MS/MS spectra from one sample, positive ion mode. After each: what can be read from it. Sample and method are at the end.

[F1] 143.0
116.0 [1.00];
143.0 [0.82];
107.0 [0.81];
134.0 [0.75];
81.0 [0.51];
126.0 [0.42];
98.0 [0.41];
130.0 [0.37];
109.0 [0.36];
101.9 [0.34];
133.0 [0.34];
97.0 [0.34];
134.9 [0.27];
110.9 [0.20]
Reads as inorganic or metal-containing ion. Estimated probability 0.65. Retention 10.8 min.

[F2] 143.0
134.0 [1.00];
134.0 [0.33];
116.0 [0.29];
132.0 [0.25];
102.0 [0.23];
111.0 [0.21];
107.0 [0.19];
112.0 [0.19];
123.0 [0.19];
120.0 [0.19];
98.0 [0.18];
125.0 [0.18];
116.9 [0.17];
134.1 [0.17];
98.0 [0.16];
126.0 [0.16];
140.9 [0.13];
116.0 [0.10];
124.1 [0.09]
Reads as inorganic or metal-containing ion. Estimated probability 0.65. Retention 10.9 min.

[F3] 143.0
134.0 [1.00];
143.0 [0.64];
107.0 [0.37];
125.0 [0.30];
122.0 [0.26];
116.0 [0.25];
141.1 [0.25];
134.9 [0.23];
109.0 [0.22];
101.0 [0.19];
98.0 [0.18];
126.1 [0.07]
Reads as inorganic or metal-containing ion. Estimated probability 0.80. Retention 10.7 min.

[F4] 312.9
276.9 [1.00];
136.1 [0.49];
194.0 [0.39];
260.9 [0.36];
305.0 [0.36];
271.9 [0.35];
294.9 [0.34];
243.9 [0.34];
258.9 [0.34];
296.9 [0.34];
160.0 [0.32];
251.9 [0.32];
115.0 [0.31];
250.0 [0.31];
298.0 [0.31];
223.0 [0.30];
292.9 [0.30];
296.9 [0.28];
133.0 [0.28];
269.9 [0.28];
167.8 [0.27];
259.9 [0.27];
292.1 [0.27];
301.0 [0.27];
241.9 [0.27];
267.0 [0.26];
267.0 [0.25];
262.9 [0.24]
Reads as inorganic or metal-containing ion. Estimated probability 0.65. Retention 8.8 min.

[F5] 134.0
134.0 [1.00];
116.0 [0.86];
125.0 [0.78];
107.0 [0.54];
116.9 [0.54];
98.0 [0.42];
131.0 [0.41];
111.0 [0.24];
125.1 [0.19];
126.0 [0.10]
Reads as inorganic or metal-containing ion. Estimated probability 0.80. Retention 9.2 min.

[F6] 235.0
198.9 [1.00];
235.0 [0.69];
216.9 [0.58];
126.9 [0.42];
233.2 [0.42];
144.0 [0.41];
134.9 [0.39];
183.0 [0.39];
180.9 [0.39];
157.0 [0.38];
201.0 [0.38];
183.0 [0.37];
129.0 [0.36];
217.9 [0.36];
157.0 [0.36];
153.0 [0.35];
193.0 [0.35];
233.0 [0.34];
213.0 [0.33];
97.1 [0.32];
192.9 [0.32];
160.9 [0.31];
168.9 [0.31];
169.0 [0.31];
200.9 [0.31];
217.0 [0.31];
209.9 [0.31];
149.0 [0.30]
Reads as inorganic or metal-containing ion. Estimated probability 0.65. Retention 9.4 min.

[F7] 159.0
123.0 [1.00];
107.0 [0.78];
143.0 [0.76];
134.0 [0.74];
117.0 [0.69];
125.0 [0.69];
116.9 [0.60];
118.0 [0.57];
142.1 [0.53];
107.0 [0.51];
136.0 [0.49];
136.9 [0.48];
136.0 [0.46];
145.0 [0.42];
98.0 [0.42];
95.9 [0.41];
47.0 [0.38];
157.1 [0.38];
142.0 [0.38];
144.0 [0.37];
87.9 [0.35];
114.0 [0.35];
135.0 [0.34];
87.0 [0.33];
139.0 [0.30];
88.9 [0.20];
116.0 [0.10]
Reads as inorganic or metal-containing ion. Estimated probability 0.65. Retention 7.3 min.

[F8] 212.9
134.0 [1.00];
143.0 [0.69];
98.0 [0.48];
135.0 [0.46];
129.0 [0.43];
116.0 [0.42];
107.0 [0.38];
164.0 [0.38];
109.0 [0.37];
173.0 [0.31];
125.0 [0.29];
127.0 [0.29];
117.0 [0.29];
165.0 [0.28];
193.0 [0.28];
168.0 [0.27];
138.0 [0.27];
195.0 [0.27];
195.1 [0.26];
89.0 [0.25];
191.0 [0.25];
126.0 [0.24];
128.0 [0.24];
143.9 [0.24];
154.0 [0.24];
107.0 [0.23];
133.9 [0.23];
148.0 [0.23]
Reads as inorganic or metal-containing ion. Estimated probability 0.65. Retention 9.7 min.

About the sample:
Species: Mus musculus
Acquired on: maXis
Material: brain
Data set: Autism MIA mouse model 20140808
Accession: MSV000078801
